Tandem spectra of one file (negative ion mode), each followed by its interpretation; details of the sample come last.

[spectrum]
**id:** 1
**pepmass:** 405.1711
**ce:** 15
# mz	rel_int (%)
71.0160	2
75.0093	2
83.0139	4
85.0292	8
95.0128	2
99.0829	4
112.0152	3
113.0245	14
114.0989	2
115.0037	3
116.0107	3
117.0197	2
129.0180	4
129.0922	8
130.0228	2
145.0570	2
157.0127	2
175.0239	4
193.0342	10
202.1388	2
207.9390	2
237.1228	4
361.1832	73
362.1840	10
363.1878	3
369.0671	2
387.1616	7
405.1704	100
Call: Losses from the precursor: CO2 to 361.1832. Formula candidates: C17H29N2O7S- (80% of fragment height). Retention 298 s.

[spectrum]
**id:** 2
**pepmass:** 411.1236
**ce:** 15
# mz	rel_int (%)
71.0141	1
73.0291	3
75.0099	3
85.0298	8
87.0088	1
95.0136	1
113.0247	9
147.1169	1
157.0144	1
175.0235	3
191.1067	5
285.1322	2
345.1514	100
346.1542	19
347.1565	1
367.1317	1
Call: No confident match or formula. Retention 301 s.

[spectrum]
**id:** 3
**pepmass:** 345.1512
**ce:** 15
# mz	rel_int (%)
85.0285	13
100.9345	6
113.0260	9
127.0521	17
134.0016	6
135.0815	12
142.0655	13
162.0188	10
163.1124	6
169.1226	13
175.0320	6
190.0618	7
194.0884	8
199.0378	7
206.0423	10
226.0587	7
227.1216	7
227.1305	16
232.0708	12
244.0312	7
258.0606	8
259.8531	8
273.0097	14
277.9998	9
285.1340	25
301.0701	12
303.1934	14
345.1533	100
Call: No annotation. Retention 313 s.

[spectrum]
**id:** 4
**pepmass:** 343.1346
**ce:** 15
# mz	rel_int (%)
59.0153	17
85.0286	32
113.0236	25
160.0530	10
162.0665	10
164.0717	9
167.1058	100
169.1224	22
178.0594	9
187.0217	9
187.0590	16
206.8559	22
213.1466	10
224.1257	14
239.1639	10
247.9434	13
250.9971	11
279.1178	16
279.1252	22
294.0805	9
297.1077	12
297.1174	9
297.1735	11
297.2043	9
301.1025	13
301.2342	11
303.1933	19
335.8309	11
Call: Losses from the precursor: CH2O2 + H2O to 279.1178. Retention 411 s.

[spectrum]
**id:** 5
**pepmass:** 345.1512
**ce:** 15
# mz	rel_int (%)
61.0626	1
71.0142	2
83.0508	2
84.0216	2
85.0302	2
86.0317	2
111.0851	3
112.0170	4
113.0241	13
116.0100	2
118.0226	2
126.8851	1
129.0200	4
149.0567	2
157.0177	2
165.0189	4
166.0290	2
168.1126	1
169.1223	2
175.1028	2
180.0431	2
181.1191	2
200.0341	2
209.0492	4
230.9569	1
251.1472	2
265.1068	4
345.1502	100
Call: Unassigned. Retention 320 s.

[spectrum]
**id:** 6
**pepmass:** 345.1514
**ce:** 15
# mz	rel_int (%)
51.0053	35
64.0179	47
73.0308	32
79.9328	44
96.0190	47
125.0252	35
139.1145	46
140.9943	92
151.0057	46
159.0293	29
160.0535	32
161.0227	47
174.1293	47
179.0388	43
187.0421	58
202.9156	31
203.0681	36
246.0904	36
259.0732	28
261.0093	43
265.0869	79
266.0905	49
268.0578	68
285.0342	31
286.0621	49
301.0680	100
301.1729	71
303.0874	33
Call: Unknown. Retention 328 s.

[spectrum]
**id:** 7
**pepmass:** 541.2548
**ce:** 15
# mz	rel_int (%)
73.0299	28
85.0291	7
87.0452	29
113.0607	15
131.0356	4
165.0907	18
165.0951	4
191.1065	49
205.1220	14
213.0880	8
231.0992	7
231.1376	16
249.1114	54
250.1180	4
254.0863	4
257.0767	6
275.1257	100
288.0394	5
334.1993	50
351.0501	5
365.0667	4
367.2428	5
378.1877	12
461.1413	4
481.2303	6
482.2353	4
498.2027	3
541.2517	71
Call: Not annotated. Retention 386 s.

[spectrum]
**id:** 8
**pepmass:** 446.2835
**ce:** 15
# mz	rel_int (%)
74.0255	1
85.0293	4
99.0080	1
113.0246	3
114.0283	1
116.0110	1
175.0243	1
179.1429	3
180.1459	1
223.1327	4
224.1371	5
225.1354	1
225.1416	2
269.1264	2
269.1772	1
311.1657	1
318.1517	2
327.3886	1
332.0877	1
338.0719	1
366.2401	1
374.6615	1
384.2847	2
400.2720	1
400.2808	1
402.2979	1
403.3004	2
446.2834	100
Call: Losses from the precursor: CH2O2 to 400.2808. Retention 424 s.

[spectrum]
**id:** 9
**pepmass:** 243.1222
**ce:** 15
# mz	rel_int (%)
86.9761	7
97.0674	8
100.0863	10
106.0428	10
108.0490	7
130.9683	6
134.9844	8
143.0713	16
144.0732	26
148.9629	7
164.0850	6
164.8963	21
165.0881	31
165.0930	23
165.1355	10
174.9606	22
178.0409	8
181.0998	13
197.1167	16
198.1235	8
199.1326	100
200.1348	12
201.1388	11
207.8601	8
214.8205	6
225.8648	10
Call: Ion formula C12H19O5-; adduct and structure open. This scan alone may not settle the call. Retention 332 s.

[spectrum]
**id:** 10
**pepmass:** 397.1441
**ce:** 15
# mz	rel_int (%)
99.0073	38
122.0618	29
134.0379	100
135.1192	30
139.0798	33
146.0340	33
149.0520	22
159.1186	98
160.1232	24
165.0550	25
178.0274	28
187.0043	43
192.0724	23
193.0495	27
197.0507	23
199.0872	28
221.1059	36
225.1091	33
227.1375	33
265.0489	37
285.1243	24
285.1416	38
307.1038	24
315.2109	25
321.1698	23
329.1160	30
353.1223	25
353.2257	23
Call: Unknown. Retention 366 s.

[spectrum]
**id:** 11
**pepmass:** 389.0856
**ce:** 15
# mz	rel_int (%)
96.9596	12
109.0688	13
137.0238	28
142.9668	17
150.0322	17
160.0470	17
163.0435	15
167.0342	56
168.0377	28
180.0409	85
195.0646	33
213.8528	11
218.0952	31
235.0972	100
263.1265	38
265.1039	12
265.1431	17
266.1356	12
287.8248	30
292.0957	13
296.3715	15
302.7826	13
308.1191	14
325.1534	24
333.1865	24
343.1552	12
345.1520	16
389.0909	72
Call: Formula candidates: C15H21N2O6S2- (71% of fragment height). Retention 320 s.

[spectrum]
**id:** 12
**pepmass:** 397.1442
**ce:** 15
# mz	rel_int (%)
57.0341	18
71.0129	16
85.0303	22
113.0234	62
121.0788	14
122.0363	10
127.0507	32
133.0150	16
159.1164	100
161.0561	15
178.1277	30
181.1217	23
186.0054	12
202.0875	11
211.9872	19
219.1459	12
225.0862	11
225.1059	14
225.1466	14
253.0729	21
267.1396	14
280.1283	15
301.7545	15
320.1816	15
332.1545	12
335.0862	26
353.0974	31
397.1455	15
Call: No annotation. Retention 357 s.

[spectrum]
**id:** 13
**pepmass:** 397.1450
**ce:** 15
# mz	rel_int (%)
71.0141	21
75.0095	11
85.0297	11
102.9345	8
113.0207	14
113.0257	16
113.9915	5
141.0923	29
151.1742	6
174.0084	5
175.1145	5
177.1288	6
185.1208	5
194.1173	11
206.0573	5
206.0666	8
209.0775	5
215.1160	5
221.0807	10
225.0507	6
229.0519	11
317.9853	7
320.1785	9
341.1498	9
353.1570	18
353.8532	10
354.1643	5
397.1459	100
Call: Losses from the precursor: CO2 to 353.1570. Retention 335 s.

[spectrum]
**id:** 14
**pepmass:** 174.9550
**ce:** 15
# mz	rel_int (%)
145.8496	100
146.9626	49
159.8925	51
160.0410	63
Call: Best ion formula, uncertain: CH5O6P2-. This scan alone may not settle the call. Much of the strong signal is not assigned to this ion. Retention 321 s.

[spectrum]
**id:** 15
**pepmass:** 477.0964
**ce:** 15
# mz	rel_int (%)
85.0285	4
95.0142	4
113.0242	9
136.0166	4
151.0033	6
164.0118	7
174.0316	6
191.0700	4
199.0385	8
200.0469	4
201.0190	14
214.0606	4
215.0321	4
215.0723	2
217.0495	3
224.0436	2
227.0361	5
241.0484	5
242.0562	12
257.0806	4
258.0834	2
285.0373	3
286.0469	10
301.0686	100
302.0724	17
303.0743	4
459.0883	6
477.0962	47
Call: Formula candidates: C22H22O10P- (100% of fragment height); C21H21N2O9S- (100% of fragment height); C17H21N2O14- (100% of fragment height). If right, neutral C22H23O10P, [M-H]-. Assuming C22H22O10P-: assigned ions: 459.0883 C22H20O9P-, 241.0484 C7H14O7P-, 227.0361 C13H7O4-, 191.0700 C11H11O3-, 113.0242 C5H5O3-, 95.0142 C5H3O2-. Retention 334 s.

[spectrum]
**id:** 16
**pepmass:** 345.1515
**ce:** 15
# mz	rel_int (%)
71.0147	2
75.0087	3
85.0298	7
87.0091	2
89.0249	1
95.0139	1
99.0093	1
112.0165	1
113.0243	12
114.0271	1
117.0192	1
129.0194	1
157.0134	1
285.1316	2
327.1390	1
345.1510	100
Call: Losses from the precursor: C2H4O2 to 285.1316. Retention 303 s.

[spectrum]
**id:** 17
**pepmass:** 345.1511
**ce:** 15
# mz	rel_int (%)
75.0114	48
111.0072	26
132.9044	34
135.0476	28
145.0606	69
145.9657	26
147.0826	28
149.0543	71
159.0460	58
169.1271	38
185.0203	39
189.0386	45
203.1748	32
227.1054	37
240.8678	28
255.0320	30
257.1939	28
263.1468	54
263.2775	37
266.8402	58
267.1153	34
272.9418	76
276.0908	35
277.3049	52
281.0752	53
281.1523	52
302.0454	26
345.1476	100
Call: No confident match or formula. Retention 337 s.

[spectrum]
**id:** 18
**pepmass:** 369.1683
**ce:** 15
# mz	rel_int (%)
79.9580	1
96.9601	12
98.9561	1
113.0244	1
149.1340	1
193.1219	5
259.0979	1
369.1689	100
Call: Best ion formula, uncertain: C22H25O5-. Possibly formed in the source. Retention 430 s.

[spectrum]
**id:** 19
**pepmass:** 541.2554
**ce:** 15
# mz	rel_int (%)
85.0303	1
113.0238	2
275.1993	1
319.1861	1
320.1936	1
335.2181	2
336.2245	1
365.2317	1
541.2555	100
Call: Formula candidates: C29H37N2O8- (100% of fragment height). Retention 377 s.

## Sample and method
Instrument: Waters SYNAPT G2-S
